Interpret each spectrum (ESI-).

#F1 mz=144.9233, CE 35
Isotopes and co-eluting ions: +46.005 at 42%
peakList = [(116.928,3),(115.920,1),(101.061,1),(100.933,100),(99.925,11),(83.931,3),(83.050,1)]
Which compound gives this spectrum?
Reads as inorganic or metal-containing ion. It comes off at 5.0 min.

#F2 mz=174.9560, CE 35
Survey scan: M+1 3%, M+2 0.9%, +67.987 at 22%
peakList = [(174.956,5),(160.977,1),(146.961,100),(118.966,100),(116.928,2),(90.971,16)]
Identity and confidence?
Reads as calcium adduct ion (CaC3H3O6-). It comes off at 5.0 min.

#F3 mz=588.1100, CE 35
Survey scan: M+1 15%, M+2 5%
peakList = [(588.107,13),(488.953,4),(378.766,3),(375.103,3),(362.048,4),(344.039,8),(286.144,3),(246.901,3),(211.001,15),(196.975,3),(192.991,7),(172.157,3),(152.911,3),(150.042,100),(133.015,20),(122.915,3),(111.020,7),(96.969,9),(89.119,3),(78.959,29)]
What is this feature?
Likely formula C19H24N7O13P ([M-H]-, ion C19H23N7O13P-). It comes off at 5.0 min.
Assigned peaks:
  588.107: C19H23N7O13P- precursor
  344.039: C10H11N5O7P-
  211.001: C5H8O7P-
  150.042: C5H4N5O-
  111.020: C4H3N2O2-
  96.969: H2O4P-
  78.959: O3P-
Chance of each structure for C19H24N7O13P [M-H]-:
  Nc1nc2c(ncn2C2OC(CO)C(OP(=O)(O)OCC3OC(n4ccc(=O)[nH]c4=O)C(O)C3O)C2O)c(=O)[nH]1, p=0.30
  Nc1nc2c(ncn2C2OC(COP(=O)(O)OC3C(CO)OC(n4ccc(=O)[nH]c4=O)C3O)C(O)C2O)c(=O)[nH]1, p=0.09
  N=c1nc(O)c2ncn(C3OC(COP(=O)(O)OC4C(O)C(CO)OC4n4ccc(O)nc4=O)C(O)C3O)c2[nH]1, p=0.07
  none of these, p=0.54

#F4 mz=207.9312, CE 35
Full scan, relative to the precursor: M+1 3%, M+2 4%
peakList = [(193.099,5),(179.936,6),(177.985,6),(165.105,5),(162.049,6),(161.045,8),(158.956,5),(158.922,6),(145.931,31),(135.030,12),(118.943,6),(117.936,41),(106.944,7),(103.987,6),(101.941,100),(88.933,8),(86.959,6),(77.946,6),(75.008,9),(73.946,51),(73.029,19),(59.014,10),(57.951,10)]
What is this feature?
Reads as inorganic or metal-containing ion. It comes off at 5.0 min.

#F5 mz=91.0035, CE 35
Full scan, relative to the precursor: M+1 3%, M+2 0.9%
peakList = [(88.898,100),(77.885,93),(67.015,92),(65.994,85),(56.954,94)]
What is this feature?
Reads as inorganic or metal-containing ion. It comes off at 5.0 min.

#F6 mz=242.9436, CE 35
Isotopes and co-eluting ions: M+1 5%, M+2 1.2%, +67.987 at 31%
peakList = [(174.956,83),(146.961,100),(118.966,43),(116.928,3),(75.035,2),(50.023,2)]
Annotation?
Reads as inorganic or metal-containing ion. This scan alone may not settle the call. It comes off at 5.0 min.

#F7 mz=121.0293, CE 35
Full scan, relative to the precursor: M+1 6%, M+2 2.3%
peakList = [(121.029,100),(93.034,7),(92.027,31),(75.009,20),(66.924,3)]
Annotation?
[M-H]- of C7H6O2; a weak lead is 4-hydroxybenzaldehyde, O=Cc1ccc(O)cc1 or something close to it. Likely class: Organooxygen compounds. It comes off at 5.0 min.
Assigned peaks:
  121.029: C7H5O2- precursor
  93.034: C6H5O- (CO lost)
  92.027: C6H4O-•
Chance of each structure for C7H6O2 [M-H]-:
  4-hydroxybenzaldehyde, O=Cc1ccc(O)cc1, p=0.50
  3-Hydroxybenzaldehyde, O=Cc1cccc(O)c1, p=0.18
  3-(hydroxymethylidene)cyclopenta-1,4-diene-1-carbaldehyde, O=CC1=CC(=CO)C=C1, p=0.04
  none of these, p=0.28

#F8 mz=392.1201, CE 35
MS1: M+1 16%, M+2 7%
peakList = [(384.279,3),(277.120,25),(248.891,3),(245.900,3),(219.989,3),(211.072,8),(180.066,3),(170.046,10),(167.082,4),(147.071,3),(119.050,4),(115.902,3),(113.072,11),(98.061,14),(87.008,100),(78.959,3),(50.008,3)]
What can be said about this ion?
Likely formula C15H23NO11 ([M-H]-, ion C15H22NO11-). Likely class: Organooxygen compounds. This scan alone may not settle the call. It comes off at 5.0 min.
Assigned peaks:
  170.046: C7H8NO4-
  119.050: C8H7O-
  98.061: C5H8NO-
  87.008: C3H3O3-
Chance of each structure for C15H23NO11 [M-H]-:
  CC(=O)NC1C(O)CC(O)(C(=O)O)OC1C(O)C(COC(C)=O)OC(C)=O, p=0.16
  CC(=O)NC1C(O)CC(O)(C(=O)O)OC1C(OC(C)=O)C(O)COC(C)=O, p=0.11
  CC(=O)NC(C(O)CC(=O)C(=O)O)C(O)C(OC(C)=O)C(O)COC(C)=O, p=0.03
  none of these, p=0.70

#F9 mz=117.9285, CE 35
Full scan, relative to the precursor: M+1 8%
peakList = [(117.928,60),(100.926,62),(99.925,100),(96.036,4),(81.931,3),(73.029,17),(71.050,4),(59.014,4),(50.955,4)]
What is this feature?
Reads as inorganic or metal-containing ion. It comes off at 5.0 min.

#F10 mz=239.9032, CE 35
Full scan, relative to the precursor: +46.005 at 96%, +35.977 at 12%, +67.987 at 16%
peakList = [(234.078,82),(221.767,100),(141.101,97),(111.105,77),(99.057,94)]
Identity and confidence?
Reads as iron adduct ion (FeC3H4O7S-). This scan alone may not settle the call. It comes off at 5.0 min.

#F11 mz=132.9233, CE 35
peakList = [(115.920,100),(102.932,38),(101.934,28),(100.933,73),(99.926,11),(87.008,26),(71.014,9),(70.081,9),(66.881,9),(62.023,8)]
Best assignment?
Reads as inorganic or metal-containing ion. It comes off at 5.0 min.

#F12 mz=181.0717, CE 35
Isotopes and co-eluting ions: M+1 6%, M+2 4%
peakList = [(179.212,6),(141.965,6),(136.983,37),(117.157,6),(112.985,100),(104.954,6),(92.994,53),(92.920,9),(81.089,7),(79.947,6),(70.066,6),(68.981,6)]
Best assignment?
Tentative composition C6H13O6-. Much of the strong signal is not assigned to this ion. It comes off at 5.0 min.

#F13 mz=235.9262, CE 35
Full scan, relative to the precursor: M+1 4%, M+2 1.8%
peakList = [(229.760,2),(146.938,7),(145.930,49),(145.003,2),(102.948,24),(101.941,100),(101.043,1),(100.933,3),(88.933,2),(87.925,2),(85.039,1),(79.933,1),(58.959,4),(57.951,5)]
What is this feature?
Reads as inorganic or metal-containing ion. It comes off at 5.0 min.

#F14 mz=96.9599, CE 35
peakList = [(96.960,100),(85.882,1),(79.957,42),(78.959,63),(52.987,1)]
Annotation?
Reads as inorganic or metal-containing ion. It comes off at 5.0 min.

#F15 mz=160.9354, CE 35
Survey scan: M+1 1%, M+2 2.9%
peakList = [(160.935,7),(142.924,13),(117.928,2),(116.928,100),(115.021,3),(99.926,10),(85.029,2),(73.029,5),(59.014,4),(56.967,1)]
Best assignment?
Reads as inorganic or metal-containing ion. It comes off at 5.0 min.

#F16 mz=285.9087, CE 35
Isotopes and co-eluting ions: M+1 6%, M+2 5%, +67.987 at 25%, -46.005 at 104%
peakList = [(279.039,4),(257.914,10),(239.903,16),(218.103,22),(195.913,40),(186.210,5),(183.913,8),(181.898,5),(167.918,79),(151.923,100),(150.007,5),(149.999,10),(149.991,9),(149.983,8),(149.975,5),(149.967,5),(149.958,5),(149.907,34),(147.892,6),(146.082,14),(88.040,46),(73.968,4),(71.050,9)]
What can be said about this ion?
Reads as inorganic or metal-containing ion. It comes off at 5.0 min.

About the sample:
Source: Homo sapiens
Instrument: Thermo Fusion Tribrid Orbitrap
Study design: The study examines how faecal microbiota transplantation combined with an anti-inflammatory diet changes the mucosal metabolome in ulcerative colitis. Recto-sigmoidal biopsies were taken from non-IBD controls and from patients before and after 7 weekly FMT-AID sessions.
This injection: clinical group: ulcerative colitis; material: colon biopsy; treatment: before FMT-AID; factor: Pre-FMT; chromatography: Reversed phase; ACQUITY UPLC CSH C18 (100 x 1 mm, 1.7 um)
Data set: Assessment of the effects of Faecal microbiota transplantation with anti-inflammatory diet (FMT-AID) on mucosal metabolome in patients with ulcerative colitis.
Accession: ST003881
